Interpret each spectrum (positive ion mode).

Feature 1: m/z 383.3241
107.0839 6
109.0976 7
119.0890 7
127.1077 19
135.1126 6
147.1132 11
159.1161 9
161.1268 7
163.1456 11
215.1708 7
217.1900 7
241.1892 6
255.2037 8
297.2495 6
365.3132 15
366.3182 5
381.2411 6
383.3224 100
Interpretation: Neutral losses: H2O to 365.3132. Low-mass fragments fit 159.1161 C12H15+. Retention 316 s.

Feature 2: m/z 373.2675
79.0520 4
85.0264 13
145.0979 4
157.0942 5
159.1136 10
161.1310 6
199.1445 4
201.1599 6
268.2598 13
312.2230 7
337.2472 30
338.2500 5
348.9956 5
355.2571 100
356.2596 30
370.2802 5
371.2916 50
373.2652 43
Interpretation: Neutral losses: H2O to 355.2571, 2 H2O to 337.2472. Retention 318 s.

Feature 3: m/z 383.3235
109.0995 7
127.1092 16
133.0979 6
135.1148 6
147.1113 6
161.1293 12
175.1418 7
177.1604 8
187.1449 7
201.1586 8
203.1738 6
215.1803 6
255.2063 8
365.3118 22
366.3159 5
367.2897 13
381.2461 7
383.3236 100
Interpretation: Neutral losses: H2O to 365.3118. Retention 317 s.

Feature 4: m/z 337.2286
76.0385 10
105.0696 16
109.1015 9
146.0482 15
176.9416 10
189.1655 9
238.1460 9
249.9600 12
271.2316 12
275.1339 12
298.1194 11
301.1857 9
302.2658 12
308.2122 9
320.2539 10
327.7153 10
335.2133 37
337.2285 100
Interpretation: Low-mass fragments fit 109.1015 C8H13+, 105.0696 C8H9+, 76.0385 C2H6NO2+. Retention 323 s.

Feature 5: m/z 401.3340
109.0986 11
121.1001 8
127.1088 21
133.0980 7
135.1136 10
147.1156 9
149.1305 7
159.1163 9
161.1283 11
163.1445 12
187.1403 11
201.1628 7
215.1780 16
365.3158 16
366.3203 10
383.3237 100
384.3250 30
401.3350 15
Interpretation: Ion formula probably C22H45N2O4+. This scan alone may not settle the call. Confidence 0.74. Retention 317 s.
Peak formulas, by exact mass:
- 121.1001 C9H13+
- 147.1156 C11H15+
- 159.1163 C12H15+
- 161.1283 C7H17N2O2+
- 163.1445 C7H19N2O2+
- 201.1628 C15H21+
- 215.1780 C16H23+
- 365.3158 C22H41N2O2+ (2 H2O lost)
- 383.3237 C22H43N2O3+ (H2O lost)
- 401.3350 precursor

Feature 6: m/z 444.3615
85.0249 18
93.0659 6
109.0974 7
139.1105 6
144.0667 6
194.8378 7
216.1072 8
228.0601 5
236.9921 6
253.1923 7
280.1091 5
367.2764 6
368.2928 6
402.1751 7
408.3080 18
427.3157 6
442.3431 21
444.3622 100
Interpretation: Unknown. Retention 319 s.

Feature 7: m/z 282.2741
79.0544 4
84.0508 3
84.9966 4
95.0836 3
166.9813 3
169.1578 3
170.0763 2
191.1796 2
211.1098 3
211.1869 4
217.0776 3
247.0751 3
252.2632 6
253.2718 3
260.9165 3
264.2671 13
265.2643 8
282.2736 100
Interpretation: Neutral losses: CH2O to 252.2632. Low-mass fragments fit 79.0544 C6H7+. Retention 325 s.

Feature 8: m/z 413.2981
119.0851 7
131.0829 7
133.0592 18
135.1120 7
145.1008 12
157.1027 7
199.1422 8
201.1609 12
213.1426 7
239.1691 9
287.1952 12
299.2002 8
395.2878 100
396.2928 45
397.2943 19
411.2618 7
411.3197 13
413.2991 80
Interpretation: Neutral losses: H2O to 395.2878. Low-mass fragments fit 145.1008 C11H13+, 135.1120 C5H15N2O2+, 119.0851 C9H11+. Retention 321 s.

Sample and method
Organism or sample type: Homo sapiens
MS platform: impact
Extract: ethanol-water (9:1)
Time: day 2
Method: C18 reverse phase, ESI positive, Maxis Impact HD
Material: feces
Clinical group: healthy
Project: Malawi Legume Study
Repository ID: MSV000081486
